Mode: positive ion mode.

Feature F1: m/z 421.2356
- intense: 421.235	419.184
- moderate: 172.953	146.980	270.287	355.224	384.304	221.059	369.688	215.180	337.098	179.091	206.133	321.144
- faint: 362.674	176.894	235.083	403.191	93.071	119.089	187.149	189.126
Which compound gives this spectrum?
The ion is C18H39NaO7P+. This scan alone may not settle the call. Elutes at 359 s.

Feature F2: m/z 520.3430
- intense: 184.075 [C12H10NO+]	520.342 [C26H51NO7P+ (precursor)]	104.109
- moderate: 502.330 [C26H49NO6P+ (H2O lost)]	125.001 [C2H6O4P+]	503.338	317.096	481.337	246.862	409.121	495.140	114.038	487.038	86.097 [C5H12N+]	369.799	374.287	339.228 [C16H36O5P+]	386.794
- faint: 294.065	238.026	396.051	307.058
Which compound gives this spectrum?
Tentatively the lipid LPC 18:2 (C26H50NO7P, [M+H]+). Elutes at 353 s.

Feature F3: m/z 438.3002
- intense: 438.302 [C21H45NO6P+ (precursor)]	266.286 [C18H36N+]
- moderate: 155.008	267.291	420.297	198.056	98.983 [H4O4P+]	93.072	396.279
- faint: 308.957	394.079	422.297	115.888	436.291	423.271	136.128	411.402	283.902	396.018	361.163	284.281	286.248
Which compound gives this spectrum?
Tentatively the lipid LPE O-16:1 (C21H44NO6P, [M+H]+). This scan alone may not settle the call. Elutes at 366 s.

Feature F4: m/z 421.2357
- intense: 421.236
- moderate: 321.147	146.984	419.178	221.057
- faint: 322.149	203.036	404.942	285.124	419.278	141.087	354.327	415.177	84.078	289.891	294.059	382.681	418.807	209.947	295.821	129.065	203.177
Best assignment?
Ion formula probably C18H39NaO7P+. Elutes at 358 s.

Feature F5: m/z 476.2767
- intense: 476.278 [C21H44NNaO7P+ (precursor)]	433.234 [C19H39NaO7P+ (C2H5N lost)]	313.277
- moderate: 339.294	434.243	415.222 [C19H37NaO6P+ (C2H7NO lost)]	195.006	111.084	387.044	458.326	199.978	379.218	474.527	178.114	437.241	431.243	120.966	283.979	420.300	440.248	141.013
- faint: 211.162
Which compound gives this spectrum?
Likely the lipid LPE 16:0 (C21H44NO7P, [M+Na]+). Elutes at 354 s.

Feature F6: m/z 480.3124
- intense: 339.291 [C21H39O3+]	480.311 [C23H47NO7P+ (precursor)]	462.300 [C23H45NO6P+ (H2O lost)]
- moderate: 340.293	477.283	434.228	463.295	337.278	216.062 [C5H15NO6P+]	308.290
- faint: 361.829	255.799	338.280 [C17H41NO3P+]	352.901	345.092	443.362	478.286	433.527	433.229	411.708	213.017	306.282
Annotation?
Tentatively the lipid LPE 18:1 (C23H46NO7P, [M+H]+). Elutes at 361 s.

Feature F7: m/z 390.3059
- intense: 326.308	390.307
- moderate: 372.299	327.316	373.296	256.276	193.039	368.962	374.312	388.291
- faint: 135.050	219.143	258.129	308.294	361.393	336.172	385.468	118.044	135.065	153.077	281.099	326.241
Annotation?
Ranked ion formulas (unconfirmed): C21H44NO3S+ (score 0.15, explains 45%). Elutes at 366 s.

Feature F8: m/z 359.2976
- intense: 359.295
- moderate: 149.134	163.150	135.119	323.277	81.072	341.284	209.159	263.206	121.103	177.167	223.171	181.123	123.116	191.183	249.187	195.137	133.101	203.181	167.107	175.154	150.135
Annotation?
Ion formula probably C24H39O2+. This scan alone may not settle the call. Elutes at 364 s.

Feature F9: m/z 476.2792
- intense: 476.276 [C21H44NNaO7P+ (precursor)]	433.236 [C19H39NaO7P+ (C2H5N lost)]	339.290 [C19H40NaO3+]
- moderate: 434.238	313.278	337.277	120.970 [C2H2O4P+]	314.285	299.072	415.238	129.105	137.137	334.963	403.895	425.349	435.235	330.855
- faint: 247.254	161.129	415.172	432.993	434.164
What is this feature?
Tentatively the lipid LPE 16:0 (C21H44NO7P, [M+Na]+). This scan alone may not settle the call. Elutes at 353 s.

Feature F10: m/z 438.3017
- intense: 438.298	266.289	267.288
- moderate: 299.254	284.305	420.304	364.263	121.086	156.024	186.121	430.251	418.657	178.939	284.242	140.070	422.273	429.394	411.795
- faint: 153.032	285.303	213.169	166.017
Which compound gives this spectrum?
The ion is C21H45NO6P+. This scan alone may not settle the call. Elutes at 365 s.

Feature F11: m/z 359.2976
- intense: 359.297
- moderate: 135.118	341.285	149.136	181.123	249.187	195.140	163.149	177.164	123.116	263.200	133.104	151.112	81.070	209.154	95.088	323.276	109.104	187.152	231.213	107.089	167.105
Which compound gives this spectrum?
Ion formula probably C24H39O2+. This scan alone may not settle the call. Elutes at 363 s.

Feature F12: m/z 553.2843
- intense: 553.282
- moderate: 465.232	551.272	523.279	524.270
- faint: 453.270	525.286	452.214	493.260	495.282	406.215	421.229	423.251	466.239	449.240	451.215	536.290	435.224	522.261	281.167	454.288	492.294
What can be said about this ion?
Losses from the precursor: C2H4O2 to 493.260. Elutes at 367 s.

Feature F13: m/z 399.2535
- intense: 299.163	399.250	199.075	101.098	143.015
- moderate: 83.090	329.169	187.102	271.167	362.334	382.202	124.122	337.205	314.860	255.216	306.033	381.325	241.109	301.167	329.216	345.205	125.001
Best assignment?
[M+H]+ of C18H39O7P; best candidate, uncertain: Tri(butoxyethyl)phosphate, CCCCOCCOP(=O)(OCCOCCCC)OCCOCCCC. Elutes at 357 s.

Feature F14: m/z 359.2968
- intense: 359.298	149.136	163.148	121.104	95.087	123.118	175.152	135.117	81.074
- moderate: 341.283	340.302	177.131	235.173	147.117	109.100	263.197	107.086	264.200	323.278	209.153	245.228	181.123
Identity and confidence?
Ion formula probably C24H39O2+. Elutes at 363 s.

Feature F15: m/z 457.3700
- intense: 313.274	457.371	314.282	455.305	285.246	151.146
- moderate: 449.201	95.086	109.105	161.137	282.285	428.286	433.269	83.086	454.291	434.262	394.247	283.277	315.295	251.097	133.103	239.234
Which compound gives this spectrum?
Ion formula probably C30H49O3+. Elutes at 364 s.

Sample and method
Organism or sample type: Homo sapiens
MS platform: impact
Preparation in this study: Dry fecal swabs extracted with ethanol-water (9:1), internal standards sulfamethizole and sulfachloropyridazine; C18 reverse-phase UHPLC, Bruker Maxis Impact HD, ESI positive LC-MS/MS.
Extract: ethanol-water (9:1)
Clinical group: healthy
Time: day 24
Material: feces
Method: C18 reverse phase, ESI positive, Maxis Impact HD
Title: Malawi Legume Study
Repository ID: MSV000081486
